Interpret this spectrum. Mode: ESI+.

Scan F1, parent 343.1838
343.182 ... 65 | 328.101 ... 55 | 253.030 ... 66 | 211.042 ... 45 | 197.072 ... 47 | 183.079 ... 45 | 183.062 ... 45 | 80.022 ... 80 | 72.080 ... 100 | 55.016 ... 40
Small ions: 72.080 C4H10N+.

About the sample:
Source: Homo sapiens
Acquired on: 6545 Q-TOF LC/MS
Title: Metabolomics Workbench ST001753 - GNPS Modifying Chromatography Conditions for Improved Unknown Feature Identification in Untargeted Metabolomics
Keywords: GNPS
Repository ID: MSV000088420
